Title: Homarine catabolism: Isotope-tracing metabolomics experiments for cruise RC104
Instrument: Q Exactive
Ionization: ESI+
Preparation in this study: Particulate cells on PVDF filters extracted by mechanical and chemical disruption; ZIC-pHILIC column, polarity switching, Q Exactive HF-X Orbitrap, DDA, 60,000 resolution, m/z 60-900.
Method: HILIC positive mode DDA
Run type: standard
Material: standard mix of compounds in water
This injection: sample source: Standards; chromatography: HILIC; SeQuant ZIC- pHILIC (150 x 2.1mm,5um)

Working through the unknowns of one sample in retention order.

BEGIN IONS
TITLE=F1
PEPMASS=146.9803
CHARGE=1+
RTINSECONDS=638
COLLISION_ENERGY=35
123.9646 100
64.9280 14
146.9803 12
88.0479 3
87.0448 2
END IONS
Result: Likely inorganic or metal-containing ion.

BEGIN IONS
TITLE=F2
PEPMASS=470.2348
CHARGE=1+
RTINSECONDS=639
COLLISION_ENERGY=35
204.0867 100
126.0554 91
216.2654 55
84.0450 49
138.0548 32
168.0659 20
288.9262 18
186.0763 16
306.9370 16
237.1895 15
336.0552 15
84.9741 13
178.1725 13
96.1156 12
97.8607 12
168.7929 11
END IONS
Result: Ion C18H36N3O11+, likely [M+NH4]+ of C18H32N2O11; structure open. Class: Organooxygen compounds.
Peaks:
  204.0867 C8H14NO5+
  186.0763 C8H12NO4+
  168.0659 C8H10NO3+
  138.0548 C7H8NO2+
  126.0554 C6H8NO2+
  84.0450 C4H6NO+

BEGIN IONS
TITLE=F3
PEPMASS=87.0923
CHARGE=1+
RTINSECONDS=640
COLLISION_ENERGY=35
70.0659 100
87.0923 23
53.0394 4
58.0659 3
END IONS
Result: Ion C4H11N2+, likely [M+H]+ of C4H10N2; structure open.
Peaks:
  87.0923 C4H11N2+ precursor
  70.0659 C4H8N+ (loss of NH3)
Chance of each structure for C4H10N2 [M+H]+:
  2-methylprop-1-ene-1,1-diamine, CC(C)=C(N)N: 0.11
  1-imino-2-methylpropan-2-amine, CC(C)(N)C=N: 0.04
  but-3-ene-1,1-diamine, C=CCC(N)N: 0.04
  2-(methylideneamino)propan-2-amine, C=NC(C)(C)N: 0.04
  pyrrolidin-3-amine, NC1CCNC1: 0.03
  something else: 0.74

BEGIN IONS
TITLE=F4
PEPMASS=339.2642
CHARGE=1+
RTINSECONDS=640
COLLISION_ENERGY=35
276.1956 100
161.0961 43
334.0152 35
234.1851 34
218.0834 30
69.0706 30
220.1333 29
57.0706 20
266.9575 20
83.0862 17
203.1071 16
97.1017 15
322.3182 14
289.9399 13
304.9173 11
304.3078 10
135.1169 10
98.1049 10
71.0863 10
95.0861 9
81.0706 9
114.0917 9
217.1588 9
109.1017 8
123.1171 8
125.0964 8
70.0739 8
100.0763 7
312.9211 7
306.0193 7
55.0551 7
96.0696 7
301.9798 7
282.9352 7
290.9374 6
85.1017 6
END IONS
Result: By mass alone: 161.0961 C11H13O+, 135.1169 C10H15+, 125.0964 C8H13O+, 123.1171 C9H15+, 114.0917 C6H12NO+, 109.1017 C8H13+, 100.0763 C5H10NO+, 97.1017 C7H13+, 95.0861 C7H11+, 85.1017 C6H13+, 83.0862 C6H11+.

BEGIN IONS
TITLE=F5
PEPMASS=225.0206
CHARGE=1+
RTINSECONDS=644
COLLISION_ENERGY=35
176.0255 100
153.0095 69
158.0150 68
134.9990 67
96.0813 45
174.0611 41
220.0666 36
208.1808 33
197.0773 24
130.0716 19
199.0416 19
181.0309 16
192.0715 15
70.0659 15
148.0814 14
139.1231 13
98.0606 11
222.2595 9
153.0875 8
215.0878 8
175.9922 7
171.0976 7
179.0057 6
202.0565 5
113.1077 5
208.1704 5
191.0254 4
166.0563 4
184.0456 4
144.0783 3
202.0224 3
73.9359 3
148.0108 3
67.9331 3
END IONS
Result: Mass differences fit CO2 to 181.0309.

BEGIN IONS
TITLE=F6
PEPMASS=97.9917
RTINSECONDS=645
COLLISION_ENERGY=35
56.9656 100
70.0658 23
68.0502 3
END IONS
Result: Likely inorganic or metal-containing ion. The spectrum may be mixed.

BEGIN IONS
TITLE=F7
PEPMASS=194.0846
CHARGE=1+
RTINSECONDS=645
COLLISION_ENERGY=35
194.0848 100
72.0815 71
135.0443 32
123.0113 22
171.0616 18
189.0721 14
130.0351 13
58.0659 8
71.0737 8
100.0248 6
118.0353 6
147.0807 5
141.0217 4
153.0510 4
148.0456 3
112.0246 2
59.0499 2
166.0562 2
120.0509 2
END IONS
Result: Ion C7H16NO3S+, likely [M+H-H2O]+ of C7H17NO4S; structure open. This scan alone may not settle the call. The spectrum may be mixed.
Peaks:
  194.0848 C7H16NO3S+ precursor
  123.0113 C3H7O3S+ (loss of C4H9N)
  72.0815 C4H10N+ (loss of C3H6O3S)
  58.0659 C3H8N+ (loss of C4H8O3S)
Chance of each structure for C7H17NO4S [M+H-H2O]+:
  3-[2-hydroxypropyl(methyl)amino]propane-1-sulfonic acid, CC(O)CN(C)CCCS(=O)(=O)O: 0.32
  something else: 0.68

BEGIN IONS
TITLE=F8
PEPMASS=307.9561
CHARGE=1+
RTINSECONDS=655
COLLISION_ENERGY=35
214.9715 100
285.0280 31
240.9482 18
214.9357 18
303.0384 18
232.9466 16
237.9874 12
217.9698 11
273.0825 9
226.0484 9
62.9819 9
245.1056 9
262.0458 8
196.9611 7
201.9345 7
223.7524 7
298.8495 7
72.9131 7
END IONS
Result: Likely inorganic or metal-containing ion.

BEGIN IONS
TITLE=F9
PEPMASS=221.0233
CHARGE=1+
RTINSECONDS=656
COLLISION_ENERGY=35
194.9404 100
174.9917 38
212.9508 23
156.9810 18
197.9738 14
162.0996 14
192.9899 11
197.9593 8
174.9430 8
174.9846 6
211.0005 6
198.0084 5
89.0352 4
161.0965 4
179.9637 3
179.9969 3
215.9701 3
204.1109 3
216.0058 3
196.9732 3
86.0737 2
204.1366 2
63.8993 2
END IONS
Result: Likely inorganic or metal-containing ion.

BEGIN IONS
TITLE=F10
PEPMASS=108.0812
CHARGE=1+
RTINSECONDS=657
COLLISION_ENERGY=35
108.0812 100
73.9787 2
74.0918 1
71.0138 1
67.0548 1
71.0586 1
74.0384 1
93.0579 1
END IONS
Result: Tentative composition C7H10N+. This scan alone may not settle the call.

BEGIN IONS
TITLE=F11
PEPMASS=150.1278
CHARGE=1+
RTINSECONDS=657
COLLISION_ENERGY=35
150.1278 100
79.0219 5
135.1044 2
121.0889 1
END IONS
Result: The ion is C10H16N+.

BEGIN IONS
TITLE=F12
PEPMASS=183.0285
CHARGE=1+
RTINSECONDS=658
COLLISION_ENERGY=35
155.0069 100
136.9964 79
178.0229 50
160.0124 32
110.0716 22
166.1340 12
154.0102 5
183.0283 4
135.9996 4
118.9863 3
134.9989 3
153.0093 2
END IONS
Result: Not annotated.

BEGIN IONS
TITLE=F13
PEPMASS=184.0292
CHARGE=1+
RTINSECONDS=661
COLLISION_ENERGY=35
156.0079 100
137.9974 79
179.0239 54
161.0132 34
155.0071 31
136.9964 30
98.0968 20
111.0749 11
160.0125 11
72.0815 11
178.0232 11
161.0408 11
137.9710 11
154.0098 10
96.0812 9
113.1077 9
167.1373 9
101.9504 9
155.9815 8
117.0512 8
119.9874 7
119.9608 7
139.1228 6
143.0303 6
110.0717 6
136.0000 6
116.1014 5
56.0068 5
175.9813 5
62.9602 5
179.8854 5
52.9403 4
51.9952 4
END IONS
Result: Likely iron adduct ion: FeC6H12N2O+. This scan alone may not settle the call.

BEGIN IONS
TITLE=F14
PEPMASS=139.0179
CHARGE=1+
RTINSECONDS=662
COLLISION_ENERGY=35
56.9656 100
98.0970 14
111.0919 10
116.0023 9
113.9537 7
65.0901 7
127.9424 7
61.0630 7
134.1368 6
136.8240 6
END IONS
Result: Likely inorganic or metal-containing ion.

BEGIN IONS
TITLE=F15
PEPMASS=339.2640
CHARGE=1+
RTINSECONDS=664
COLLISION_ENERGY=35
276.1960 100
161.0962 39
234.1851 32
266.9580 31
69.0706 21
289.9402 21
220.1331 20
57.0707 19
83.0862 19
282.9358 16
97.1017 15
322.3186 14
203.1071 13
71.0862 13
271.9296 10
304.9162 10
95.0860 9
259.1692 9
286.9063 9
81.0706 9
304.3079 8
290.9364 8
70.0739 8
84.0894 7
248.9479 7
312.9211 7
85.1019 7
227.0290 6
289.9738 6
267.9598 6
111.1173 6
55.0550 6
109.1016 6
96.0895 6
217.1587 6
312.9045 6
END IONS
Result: By mass alone: 161.0962 C11H13O+, 111.1173 C8H15+, 109.1016 C8H13+, 97.1017 C7H13+, 95.0860 C7H11+, 85.1019 C6H13+, 83.0862 C6H11+.

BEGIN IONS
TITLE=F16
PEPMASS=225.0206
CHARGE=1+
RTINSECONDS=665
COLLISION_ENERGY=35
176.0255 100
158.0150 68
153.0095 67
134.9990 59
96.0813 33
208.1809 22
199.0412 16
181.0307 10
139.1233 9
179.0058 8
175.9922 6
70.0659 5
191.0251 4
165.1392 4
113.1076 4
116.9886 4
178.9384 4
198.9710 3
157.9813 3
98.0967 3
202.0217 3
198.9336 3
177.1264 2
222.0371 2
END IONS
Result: Mass differences fit CO2 to 181.0307.
